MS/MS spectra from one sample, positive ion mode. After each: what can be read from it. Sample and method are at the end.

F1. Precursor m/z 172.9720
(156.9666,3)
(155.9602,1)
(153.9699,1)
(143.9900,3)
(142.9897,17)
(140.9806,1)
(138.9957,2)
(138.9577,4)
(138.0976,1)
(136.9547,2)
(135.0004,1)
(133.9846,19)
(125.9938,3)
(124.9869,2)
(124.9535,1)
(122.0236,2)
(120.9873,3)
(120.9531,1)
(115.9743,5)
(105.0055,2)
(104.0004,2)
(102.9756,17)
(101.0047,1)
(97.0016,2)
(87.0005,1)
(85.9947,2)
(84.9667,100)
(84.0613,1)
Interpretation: Reads as inorganic or metal-containing ion. (p = 0.80). tR 1.1 min.

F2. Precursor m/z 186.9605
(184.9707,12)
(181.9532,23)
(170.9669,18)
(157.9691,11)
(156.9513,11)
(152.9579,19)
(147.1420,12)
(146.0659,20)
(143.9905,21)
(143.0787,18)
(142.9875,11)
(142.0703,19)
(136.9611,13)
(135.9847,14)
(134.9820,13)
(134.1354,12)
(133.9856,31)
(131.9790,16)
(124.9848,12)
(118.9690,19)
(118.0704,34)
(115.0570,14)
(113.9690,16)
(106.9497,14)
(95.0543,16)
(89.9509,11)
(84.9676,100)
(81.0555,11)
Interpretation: Reads as inorganic or metal-containing ion. A better scan would help confirm this. (p = 0.78). tR 1.7 min.

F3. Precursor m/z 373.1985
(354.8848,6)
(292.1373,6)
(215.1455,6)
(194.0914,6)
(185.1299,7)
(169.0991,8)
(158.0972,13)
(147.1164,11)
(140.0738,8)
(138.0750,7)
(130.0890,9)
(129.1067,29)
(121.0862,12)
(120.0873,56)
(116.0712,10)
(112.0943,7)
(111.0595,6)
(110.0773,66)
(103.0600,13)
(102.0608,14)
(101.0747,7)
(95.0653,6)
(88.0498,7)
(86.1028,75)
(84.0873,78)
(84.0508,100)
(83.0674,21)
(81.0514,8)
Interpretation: Tentative composition C20H30NaO5+. Some main peaks are unassigned, so the spectrum may be mixed. tR 2.2 min.

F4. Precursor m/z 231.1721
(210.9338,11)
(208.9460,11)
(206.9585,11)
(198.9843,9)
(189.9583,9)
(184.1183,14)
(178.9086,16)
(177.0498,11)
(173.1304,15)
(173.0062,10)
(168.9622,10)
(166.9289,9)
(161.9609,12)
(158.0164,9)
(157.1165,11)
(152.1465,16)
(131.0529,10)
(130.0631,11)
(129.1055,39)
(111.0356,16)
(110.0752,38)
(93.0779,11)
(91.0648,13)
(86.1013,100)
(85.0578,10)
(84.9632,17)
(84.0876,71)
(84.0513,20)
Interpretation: Tentative composition C11H23N2O3+. The call may need more than this one scan. Some main peaks are unassigned, so the spectrum may be mixed. tR 2.3 min.

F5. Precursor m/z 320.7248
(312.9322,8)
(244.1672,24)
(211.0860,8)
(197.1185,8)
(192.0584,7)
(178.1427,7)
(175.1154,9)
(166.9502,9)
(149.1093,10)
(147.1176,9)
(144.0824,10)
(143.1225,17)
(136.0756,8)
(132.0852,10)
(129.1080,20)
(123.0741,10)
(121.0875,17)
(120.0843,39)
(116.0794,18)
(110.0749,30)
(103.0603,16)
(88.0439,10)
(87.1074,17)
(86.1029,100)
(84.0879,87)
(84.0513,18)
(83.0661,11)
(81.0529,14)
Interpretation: No confident formula. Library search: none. tR 2.3 min.

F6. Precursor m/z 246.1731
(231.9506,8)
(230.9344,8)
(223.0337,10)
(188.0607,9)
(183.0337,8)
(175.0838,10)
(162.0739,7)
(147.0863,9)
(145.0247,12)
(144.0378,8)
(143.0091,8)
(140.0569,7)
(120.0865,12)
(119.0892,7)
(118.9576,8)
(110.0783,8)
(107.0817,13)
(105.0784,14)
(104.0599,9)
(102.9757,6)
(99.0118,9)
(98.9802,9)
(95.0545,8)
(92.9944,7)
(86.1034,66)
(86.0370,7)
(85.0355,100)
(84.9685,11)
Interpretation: No confident formula. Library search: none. tR 2.3 min.

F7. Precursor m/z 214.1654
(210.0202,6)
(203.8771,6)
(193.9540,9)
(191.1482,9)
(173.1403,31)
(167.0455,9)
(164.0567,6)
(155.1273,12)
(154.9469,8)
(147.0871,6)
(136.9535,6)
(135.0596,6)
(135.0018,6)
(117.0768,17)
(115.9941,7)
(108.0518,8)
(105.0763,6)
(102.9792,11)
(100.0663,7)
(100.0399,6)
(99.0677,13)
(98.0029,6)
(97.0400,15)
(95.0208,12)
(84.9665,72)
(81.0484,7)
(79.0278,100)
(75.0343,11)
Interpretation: No confident formula. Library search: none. tR 2.7 min.

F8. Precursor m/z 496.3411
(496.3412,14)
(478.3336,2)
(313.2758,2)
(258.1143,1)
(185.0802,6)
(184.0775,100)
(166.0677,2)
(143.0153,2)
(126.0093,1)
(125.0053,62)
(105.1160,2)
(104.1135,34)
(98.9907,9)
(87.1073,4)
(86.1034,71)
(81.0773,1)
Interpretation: Tentative composition C24H51NO7P+. A better scan would help confirm this. Some main peaks are unassigned, so the spectrum may be mixed. tR 3.0 min.

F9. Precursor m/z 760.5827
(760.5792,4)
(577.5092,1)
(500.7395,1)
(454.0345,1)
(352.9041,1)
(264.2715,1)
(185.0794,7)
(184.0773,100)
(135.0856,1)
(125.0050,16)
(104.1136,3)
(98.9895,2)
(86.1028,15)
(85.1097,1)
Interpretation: Likely formula C42H82NO8P ([M+H]+, ion C42H83NO8P+). A better scan would help confirm this. (p = 0.90). tR 3.4 min.
Assigned peaks: m/z 184.0773 C12H10NO+

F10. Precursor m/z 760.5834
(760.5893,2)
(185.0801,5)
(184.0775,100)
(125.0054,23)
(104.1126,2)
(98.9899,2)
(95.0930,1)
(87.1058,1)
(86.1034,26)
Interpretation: Likely formula C42H82NO8P ([M+H]+, ion C42H83NO8P+). A better scan would help confirm this. (p = 0.87). tR 5.3 min.
Assigned peaks: m/z 184.0775 C12H10NO+; m/z 760.5893 C42H83NO8P+ precursor

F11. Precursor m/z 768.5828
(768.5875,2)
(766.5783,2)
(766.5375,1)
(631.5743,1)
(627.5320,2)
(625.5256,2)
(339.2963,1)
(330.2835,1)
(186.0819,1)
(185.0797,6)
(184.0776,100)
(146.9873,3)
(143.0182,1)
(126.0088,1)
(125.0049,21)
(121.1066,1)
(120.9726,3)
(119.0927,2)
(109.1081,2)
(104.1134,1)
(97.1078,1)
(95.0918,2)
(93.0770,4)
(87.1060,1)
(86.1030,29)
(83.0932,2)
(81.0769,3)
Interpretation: Likely the lipid PC O-36:4 (C44H82NO7P, [M+H]+). (p = 0.78). tR 5.8 min.
Assigned peaks: m/z 184.0776 C12H10NO+; m/z 768.5875 C44H83NO7P+ precursor

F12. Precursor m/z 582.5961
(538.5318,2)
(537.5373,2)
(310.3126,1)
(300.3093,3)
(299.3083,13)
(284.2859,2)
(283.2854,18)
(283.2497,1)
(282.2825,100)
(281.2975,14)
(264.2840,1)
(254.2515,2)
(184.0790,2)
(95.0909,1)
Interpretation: Likely N-[2-(hexadecanoylamino)ethyl]octadecanamide, CCCCCCCCCCCCCCCCCC(=O)NCCNC(=O)CCCCCCCCCCCCCCC or a close isomer (C36H72N2O2, [M+NH4]+). (p = 0.71). tR 6.2 min.
Ranked candidates for C36H72N2O2 [M+NH4]+: N-[2-(hexadecanoylamino)ethyl]octadecanamide, CCCCCCCCCCCCCCCCCC(=O)NCCNC(=O)CCCCCCCCCCCCCCC, p=0.71; something else, p=0.29
Assigned peaks: m/z 281.2975 C18H37N2+; m/z 282.2825 C18H36NO+; m/z 299.3083 C18H39N2O+

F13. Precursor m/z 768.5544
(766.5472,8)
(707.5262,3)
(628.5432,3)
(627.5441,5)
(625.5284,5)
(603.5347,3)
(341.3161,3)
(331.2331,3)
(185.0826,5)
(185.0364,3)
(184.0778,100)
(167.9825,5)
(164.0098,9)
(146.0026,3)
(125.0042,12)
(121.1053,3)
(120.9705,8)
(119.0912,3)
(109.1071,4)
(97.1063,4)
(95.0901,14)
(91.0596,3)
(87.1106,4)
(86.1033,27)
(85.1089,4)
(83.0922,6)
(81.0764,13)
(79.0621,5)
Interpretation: Likely formula C43H78NO8P ([M+H]+, ion C43H79NO8P+). (p = 0.95). tR 6.5 min.
Assigned peaks: m/z 120.9705 C2H2O4P+; m/z 184.0778 C12H10NO+

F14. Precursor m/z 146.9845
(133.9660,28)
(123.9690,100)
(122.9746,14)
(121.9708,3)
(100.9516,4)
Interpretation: Likely copper adduct ion: CuC3H6N3+. (p = 0.64). tR 7.4 min.

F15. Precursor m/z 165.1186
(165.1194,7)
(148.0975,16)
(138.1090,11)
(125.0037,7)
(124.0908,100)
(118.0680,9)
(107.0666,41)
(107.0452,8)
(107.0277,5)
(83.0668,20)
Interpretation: Losses from the precursor: HCN to 138.1090. No confident formula. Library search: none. tR 7.7 min.

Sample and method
Mass spectrometer: impact
Preparation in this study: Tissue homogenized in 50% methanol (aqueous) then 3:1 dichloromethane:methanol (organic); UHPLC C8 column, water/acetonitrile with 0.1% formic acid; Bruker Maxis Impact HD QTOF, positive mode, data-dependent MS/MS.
Method: organic extract, LC-MS positive
Run type: pooled QC
Data set: Leishmania major ear infection Apr 2017
